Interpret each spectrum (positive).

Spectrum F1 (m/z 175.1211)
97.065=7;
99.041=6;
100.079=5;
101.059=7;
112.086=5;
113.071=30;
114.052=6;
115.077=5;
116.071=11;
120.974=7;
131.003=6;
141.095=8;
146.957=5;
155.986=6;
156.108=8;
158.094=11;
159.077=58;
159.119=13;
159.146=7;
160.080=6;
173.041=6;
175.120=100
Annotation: Neutral losses: NH3 to 158.094. Small ions: 116.071 C5H10NO2+, 113.071 C5H9N2O+. No confident formula. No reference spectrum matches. RT 47 s.

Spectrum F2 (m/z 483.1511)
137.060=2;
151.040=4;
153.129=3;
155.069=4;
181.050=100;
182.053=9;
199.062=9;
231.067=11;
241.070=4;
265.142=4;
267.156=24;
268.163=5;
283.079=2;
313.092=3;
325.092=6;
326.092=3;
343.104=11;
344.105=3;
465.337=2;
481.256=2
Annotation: [M+H]+ of C22H26O12; a weak lead is 4-Hydroxy-2-methoxyphenol 1-O-(6-O-syringoyl)glucoside, COc1cc(O)ccc1OC1OC(COC(=O)c2cc(OC)c(O)c(OC)c2)C(O)C(O)C1O or something close to it. Likely class: Tannins. Confidence 0.51. RT 180 s.
Peaks: 181.050: C9H9O4+; 231.067: C13H11O4+; 265.142: C15H21O4+; 325.092: C15H17O8+; 343.104: C15H19O9+
Possible structures for C22H26O12 [M+H]+ (probability): 4-Hydroxy-2-methoxyphenol 1-O-(6-O-syringoyl)glucoside, COc1cc(O)ccc1OC1OC(COC(=O)c2cc(OC)c(O)c(OC)c2)C(O)C(O)C1O 20%; COc1cc(OC2OC(COC(=O)c3cc(OC)c(O)c(OC)c3)C(O)C(O)C2O)ccc1O 11%; something else 69%

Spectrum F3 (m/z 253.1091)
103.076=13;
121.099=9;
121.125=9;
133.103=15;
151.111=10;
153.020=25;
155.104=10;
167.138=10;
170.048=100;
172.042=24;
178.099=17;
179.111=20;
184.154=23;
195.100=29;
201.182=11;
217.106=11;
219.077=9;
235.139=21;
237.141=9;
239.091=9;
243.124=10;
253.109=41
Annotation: Small ions: 103.076 C5H11O2+. No confident formula. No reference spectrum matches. RT 233 s.

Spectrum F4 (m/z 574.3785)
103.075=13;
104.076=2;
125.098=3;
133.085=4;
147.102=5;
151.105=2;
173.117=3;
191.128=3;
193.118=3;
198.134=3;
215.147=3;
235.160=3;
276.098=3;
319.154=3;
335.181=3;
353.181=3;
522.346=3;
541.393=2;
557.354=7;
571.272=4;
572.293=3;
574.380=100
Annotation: Neutral losses: NH3 to 557.354. No confident formula. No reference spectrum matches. RT 235 s.

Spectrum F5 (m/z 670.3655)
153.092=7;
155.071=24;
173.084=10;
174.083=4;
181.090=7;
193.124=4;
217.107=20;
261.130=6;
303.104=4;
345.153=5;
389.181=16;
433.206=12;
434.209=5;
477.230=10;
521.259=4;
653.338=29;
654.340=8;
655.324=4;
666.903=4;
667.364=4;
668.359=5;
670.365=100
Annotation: Neutral losses: NH3 to 653.338. Candidate ion formulas, none certain: C36H52N3O9+ (86% of fragment height). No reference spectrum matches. RT 269 s.

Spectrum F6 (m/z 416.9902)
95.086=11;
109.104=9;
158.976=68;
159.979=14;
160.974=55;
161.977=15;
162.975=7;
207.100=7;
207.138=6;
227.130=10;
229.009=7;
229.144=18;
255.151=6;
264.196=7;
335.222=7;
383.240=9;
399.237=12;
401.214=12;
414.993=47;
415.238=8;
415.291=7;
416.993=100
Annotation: Likely inorganic or metal-containing ion. This scan alone may not settle the call. Confidence 0.69. RT 312 s.

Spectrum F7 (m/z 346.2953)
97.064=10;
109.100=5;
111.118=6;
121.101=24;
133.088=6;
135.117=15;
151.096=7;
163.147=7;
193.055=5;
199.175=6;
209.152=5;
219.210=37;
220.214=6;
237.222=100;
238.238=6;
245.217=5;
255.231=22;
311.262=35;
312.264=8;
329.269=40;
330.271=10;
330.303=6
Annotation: C19H40NO4+; most likely C19H36O4 as [M+NH4]+. No structure assigned. Confidence 0.93. RT 421 s.
Peaks: 97.064: C6H9O+; 109.100: C8H13+; 121.101: C9H13+; 135.117: C10H15+; 151.096: C6H15O4+; 163.147: C12H19+; 219.210: C16H27+; 237.222: C16H29O+; 255.231: C16H31O2+; 329.269: C19H37O4+

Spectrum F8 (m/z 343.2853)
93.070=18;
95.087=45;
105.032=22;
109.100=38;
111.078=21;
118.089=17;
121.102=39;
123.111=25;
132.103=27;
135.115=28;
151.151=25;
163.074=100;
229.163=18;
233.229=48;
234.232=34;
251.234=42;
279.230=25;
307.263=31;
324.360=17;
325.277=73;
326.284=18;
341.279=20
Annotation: Ion formula C20H39O4+; adduct and structure open. This scan alone may not settle the call. RT 438 s.

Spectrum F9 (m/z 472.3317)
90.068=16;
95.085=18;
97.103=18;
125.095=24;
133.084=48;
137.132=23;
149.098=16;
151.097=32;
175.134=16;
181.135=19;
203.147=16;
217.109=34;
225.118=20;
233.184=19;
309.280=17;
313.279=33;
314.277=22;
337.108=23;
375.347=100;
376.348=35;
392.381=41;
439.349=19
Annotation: Small ions: 137.132 C10H17+, 95.085 C7H11+. No confident formula. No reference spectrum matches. RT 465 s.

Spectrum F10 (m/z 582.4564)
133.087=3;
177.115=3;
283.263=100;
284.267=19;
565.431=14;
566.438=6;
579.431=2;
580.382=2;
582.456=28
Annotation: [M+NH4]+ of C30H60O9; probably CCCCCCCCCCCCCCCC(=O)OCCOCCOCCOCCOCCOCCOCCO or a near isomer. Likely class: Fatty Acyls. Confidence 0.75. RT 469 s.
Peaks: 283.263: C18H35O2+; 565.431: C30H61O9+; 582.456: C30H64NO9+ (precursor)
Possible structures for C30H60O9 [M+NH4]+ (probability): CCCCCCCCCCCCCCCC(=O)OCCOCCOCCOCCOCCOCCOCCO 75%; something else 25%

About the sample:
Species named by the depositors: Homo sapiens
Mass spectrometer: maXis
Preparation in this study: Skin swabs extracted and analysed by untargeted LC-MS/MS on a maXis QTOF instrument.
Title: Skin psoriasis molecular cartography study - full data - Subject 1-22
Keywords: Skin, Psoriasis
